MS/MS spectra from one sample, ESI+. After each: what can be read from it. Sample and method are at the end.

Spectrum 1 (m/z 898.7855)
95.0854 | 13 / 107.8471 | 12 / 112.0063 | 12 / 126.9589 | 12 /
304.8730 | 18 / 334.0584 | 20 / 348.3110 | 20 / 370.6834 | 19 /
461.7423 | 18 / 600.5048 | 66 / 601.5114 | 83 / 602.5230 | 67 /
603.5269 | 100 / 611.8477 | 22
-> The ion is C57H104NO6+. RT 980 s.

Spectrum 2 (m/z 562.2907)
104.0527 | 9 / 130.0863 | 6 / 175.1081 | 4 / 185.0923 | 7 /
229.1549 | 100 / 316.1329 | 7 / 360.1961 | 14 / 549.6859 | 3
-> C24H44N5O8S+; most likely C24H43N5O8S as [M+H]+. No structure assigned. RT 979 s.
Fragment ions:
m/z 316.1329 C13H22N3O4S+
m/z 229.1549 C11H21N2O3+
m/z 185.0923 C8H13N2O3+
m/z 175.1081 C7H15N2O3+
m/z 130.0863 C6H12NO2+
m/z 104.0527 C4H10NS+

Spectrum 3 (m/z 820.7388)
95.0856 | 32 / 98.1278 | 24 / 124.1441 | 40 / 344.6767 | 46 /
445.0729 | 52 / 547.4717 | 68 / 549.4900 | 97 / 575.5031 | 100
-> The ion is C51H98NO6+. RT 982 s.

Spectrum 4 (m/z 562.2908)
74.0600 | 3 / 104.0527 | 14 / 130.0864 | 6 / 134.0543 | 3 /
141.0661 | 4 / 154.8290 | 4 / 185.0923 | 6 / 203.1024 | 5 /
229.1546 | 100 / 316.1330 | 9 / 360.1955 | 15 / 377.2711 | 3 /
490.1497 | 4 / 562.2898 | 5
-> C24H44N5O8S+; most likely C24H43N5O8S as [M+H]+. No structure assigned. This scan alone may not settle the call. RT 982 s.
Fragment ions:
m/z 562.2898 C24H44N5O8S+ precursor
m/z 360.1955 C16H30N3O4S+
m/z 316.1330 C13H22N3O4S+
m/z 229.1546 C11H21N2O3+
m/z 203.1024 C8H15N2O4+
m/z 185.0923 C8H13N2O3+
m/z 141.0661 C6H9N2O2+
m/z 130.0864 C6H12NO2+
m/z 104.0527 C4H10NS+

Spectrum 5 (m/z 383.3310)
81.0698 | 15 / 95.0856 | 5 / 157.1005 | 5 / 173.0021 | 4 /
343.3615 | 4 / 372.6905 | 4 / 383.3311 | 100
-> C27H43O+; most likely C27H42O as [M+H]+. No structure assigned. Likely class: Steroids and steroid derivatives. RT 978 s.
Structure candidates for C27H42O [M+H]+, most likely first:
3,5-cholestadien-7-one, CC(C)CCCC(C)C1CCC2C3C(=O)C=C4C=CCCC4(C)C3CCC12C: 16%
CC(C)CCCC(C)C1CCC2C3=CC(=O)C45CC4CCC5(C)C3CCC21C: 8%
CC(C)CCCC(C)C1CCC2C3=CC=C4CC(=O)CCC4(C)C3CCC21C: 7%
CC(C)CCCC(C)C1CCC2C3=CC(=O)C4CC=CCC4(C)C3CCC21C: 5%
CC(C)CCCC(C)C1CCC2C3C(C=O)=C4C=CCCC4(C)C3CCC12C: 4%
something else: 60%
Fragment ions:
m/z 383.3311 C27H43O+ precursor
m/z 157.1005 C12H13+
m/z 95.0856 C7H11+
m/z 81.0698 C6H9+

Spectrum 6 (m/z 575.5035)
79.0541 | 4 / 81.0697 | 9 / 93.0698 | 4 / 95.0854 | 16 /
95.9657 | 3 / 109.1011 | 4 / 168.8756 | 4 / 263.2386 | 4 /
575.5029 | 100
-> Best ion formula, uncertain: C37H67O4+. This scan alone may not settle the call. RT 980 s.
Fragment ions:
m/z 575.5029 C37H67O4+ precursor
m/z 109.1011 C8H13+
m/z 95.0854 C7H11+
m/z 93.0698 C7H9+
m/z 81.0697 C6H9+
m/z 79.0541 C6H7+

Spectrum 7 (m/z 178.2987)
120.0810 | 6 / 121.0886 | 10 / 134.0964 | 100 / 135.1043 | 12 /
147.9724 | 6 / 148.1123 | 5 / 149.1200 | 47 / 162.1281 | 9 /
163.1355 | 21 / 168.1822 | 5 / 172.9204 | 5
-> No confident formula. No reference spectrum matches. RT 979 s.

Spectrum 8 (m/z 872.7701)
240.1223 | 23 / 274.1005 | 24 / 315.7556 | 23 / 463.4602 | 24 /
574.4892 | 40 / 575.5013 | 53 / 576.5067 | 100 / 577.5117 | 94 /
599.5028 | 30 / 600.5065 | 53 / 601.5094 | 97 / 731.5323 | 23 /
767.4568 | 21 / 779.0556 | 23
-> The ion is C55H102NO6+. RT 978 s.

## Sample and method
Instrument: Orbitrap Fusion Lumos
Preparation in this study: Culture extracted with methanol-water (4:1); reverse-phase C18 LC-MS, positive electrospray, Orbitrap Fusion Lumos.
Run details: treatment: cholic acid and deoxycholic acid without GR-7; material: culture; method: C18 reverse phase, positive ESI, Orbitrap Fusion Lumos; run type: medium control; extract: methanol-water (4:1)
Study: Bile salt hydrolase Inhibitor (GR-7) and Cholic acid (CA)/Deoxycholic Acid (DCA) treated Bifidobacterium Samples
Keywords: Bifidobacterium, Bile Acids, GR-7
